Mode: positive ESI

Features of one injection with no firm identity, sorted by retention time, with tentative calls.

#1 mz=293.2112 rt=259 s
67.055	19	C5H7+
71.049	9	C4H7O+
79.054	18	C6H7+
81.070	22	C6H9+
83.049	9	C5H7O+
90.977	100
91.054	14	C7H7+
91.889	9
93.070	16	C7H9+
95.086	19	C7H11+
105.070	15	C8H9+
107.049	12	C7H7O+
107.086	12	C8H11+
108.081	9
109.065	11	C7H9O+
109.101	11	C8H13+
119.086	14	C9H11+
121.065	25	C8H9O+
121.101	17	C9H13+
123.080	19	C8H11O+
131.086	10	C10H11+
135.117	9	C10H15+
137.097	11	C9H13O+
158.964	43
168.102	27
171.138	37	C10H19O2+
275.201	11	C18H27O2+
293.211	21	precursor
Result: The ion is C18H29O3+.

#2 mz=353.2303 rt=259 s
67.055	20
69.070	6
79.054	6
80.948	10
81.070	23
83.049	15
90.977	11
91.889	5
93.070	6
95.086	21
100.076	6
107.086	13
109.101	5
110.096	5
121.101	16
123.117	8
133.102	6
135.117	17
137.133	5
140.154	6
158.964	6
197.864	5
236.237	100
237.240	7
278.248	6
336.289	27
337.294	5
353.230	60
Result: Ion C18H34NaO5+, likely [M+Na]+ of C18H34O5; structure open.

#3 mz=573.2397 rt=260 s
73.029	25	C3H5O2+
79.054	9	C6H7+
80.055	9
87.044	12	C4H7O2+
89.060	40
91.054	14	C7H7+
102.068	10
107.049	7	C7H7O+
109.045	35	C7H6F+
124.081	6
133.086	18
177.112	8
238.102	6	C16H13FN+
250.102	11	C17H13FN+
254.098	5
266.097	9
280.150	11	C19H19FN+
290.134	6	C20H17FN+
292.077	17
292.149	8	C20H19FN+
294.129	31
295.132	8
296.145	8
306.129	15
308.144	100
309.148	24
438.207	30
439.210	9
Result: Ion C33H34FN2O6+, likely [M+H]+ of C33H33FN2O6; structure open.

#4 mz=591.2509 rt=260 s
58.042	9
73.029	33	C3H5O2+
73.065	7	C4H9O+
80.055	12
87.044	18	C4H7O2+
89.060	66
91.054	9	C7H7+
102.068	15
107.049	6	C7H7O+
109.045	14	C7H6F+
124.081	7
131.070	4	C6H11O3+
133.086	35
146.094	5
177.112	16
199.126	5
254.098	5	C16H13FNO+
266.098	8
280.150	6	C19H19FN+
292.077	20
294.129	21
296.144	9
306.129	6
308.145	100
309.148	18
436.191	7	C29H26NO3+
438.208	33
439.211	10
Result: Best ion formula, uncertain: C33H36FN2O7+. This ion alone may not settle the call.

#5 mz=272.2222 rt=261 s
55.055	7	C4H7+
57.070	13	C4H9+
62.982	52
67.054	7	C5H7+
69.070	10	C5H9+
81.070	15	C6H9+
83.086	10	C6H11+
90.977	40
93.070	8	C7H9+
95.086	29	C7H11+
97.101	8	C7H13+
107.086	8	C8H11+
109.101	16	C8H13+
111.117	10	C8H15+
121.101	12	C9H13+
135.117	9	C10H15+
152.143	7	C10H18N+
175.148	6	C13H19+
191.180	9	C14H23+
193.159	9	C13H21O+
195.139	9	C12H19O2+
208.206	19	C14H26N+
209.190	7	C14H25O+
228.196	19	C13H26NO2+
236.201	10	C15H26NO+
254.212	100	C15H28NO2+
254.248	26
255.215	21
Result: Ion C15H30NO3+, likely [M+H]+ of C15H29NO3; structure open.

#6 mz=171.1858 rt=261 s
55.055	4	C4H7+
67.055	4
69.070	5	C5H9+
72.045	14
72.081	11	C4H10N+
83.086	7	C6H11+
86.097	8	C5H12N+
88.953	24
89.071	21
91.889	5
100.112	100	C6H14N+
101.116	8
109.101	5
111.081	8
113.107	26	C6H13N2+
122.019	9
125.096	6
128.144	8	C8H18N+
130.967	5
132.004	6
142.147	78
143.150	8
148.019	4
148.028	4
148.977	7
150.014	16
154.123	4
171.186	14	precursor
Result: Ion C10H23N2+, likely [M+H]+ of C10H22N2; structure open.

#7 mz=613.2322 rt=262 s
58.042	10
59.050	3
71.050	4	C4H7O+
73.029	58	C3H5O2+
73.065	8	C4H9O+
75.052	3
80.055	23
87.044	24	C4H7O2+
89.060	100
90.063	7
91.888	5
91.890	4
102.068	30
117.091	3
124.081	16
131.071	3
133.086	56
146.094	9	C8H13NNa+
155.100	3
171.161	3
177.112	23
199.126	3
221.138	4
225.104	3
283.175	3
388.965	3
423.111	3
536.309	3
Result: Ion C33H35FN2NaO7+, likely [M+Na]+ of C33H35FN2O7; structure open. This ion alone may not settle the call.

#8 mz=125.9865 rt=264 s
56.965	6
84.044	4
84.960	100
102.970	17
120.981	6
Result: Reads as calcium adduct ion (CaC3H4NO2+).

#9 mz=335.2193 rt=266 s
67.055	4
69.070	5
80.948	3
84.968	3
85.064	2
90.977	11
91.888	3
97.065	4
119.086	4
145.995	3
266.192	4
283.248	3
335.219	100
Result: Best ion formula, uncertain: C18H32NaO4+. This scan alone may not settle the call.

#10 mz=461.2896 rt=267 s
65.897	3
83.049	3
94.060	3
95.086	4	C7H11+
99.044	8	C5H7O2+
112.897	3
127.039	3
133.102	3
145.102	4
152.186	3
157.101	7	C12H13+
171.117	6	C13H15+
183.117	3
195.117	3
197.133	4	C15H17+
209.132	4	C16H17+
236.156	5
251.179	29	C19H23+
252.183	10
253.196	13	C19H25+
269.190	100	C19H25O+
270.193	27
271.206	15	C19H27O+
287.201	4	C19H27O2+
289.216	24	C19H29O2+
383.743	3
401.346	3
461.291	4	precursor
Result: Ion C27H41O6+, likely [M+H]+ of C27H40O6; structure open. Likely class: Steroids and steroid derivatives.

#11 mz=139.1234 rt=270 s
56.965	9
67.055	1	C5H7+
70.065	6	C4H8N+
70.942	1
72.081	2	C4H10N+
72.937	2
74.097	21	C4H12N+
81.034	3
91.889	2
93.070	1	C7H9+
95.086	2	C7H11+
96.081	3	C6H10N+
97.065	3
97.076	3	C5H9N2+
98.060	1
98.096	10	C6H12N+
109.029	5
111.056	2
111.092	5	C6H11N2+
111.969	4
113.964	6
116.972	6
121.040	4
121.101	2
122.097	2	C8H12N+
124.112	3
125.108	2	C7H13N2+
139.123	100	precursor
Result: Best ion formula, uncertain: C8H15N2+. This spectrum alone may not be enough to confirm it.

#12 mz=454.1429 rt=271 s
53.976	4
77.894	5
91.888	9
95.086	8	C7H11+
99.044	5	C5H7O2+
101.060	6	C5H9O2+
105.872	5
107.086	6	C8H11+
109.101	7	C8H13+
121.101	9	C9H13+
133.086	6
163.112	6	C11H15O+
199.149	6
277.157	5
411.087	9	C23H15FNNaO4+•
454.143	100	precursor
Result: Ion C26H22FNNaO4+, likely [M+Na]+ of C26H22FNO4; structure open. This ion alone may not settle the call.

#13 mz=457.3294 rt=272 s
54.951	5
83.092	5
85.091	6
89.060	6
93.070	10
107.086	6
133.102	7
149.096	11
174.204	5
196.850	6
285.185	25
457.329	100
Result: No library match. No formula scored well. By mass alone: 149.096 C10H13O+, 133.102 C10H13+, 107.086 C8H11+, 93.070 C7H9+, 89.060 C4H9O2+. Possible markers: 89.060 (polyethylene glycol unit).

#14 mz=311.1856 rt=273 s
57.070	14	C4H9+
67.055	9	C5H7+
79.054	7	C6H7+
81.070	10	C6H9+
84.086	6
90.977	6
91.888	16
93.070	8	C7H9+
95.085	14	C7H11+
106.951	7
107.086	10	C8H11+
109.101	9	C8H13+
123.081	7	C8H11O+
141.127	6	C9H17O+
147.117	7	C11H15+
153.055	8	C8H9O3+
163.112	9	C11H15O+
173.133	9	C13H17+
203.144	6	C14H19O+
209.117	100	C12H17O3+
210.121	11
237.112	85	C13H17O4+
238.115	7
255.123	9	C13H19O5+
277.216	10
293.175	10	C17H25O4+
293.211	13
311.185	9	precursor
Result: Ion C17H27O5+, likely [M+H]+ of C17H26O5; structure open.

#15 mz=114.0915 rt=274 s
55.055	6	C4H7+
56.050	1
58.066	6	C3H8N+
62.024	3
68.050	3	C4H6N+
69.070	7	C5H9+
70.065	21	C4H8N+
71.029	60
72.028	12
72.081	48	C4H10N+
72.937	7
74.097	2
79.054	7	C6H7+
80.034	11
81.033	3
85.076	3
86.060	2
86.084	4
90.948	4
91.001	1
91.889	2
96.081	18	C6H10N+
97.065	4	C6H9O+
97.084	2
98.096	6
100.024	3
114.092	100	precursor
Result: Ion C6H12NO+, likely [M+H]+ of C6H11NO; structure open.
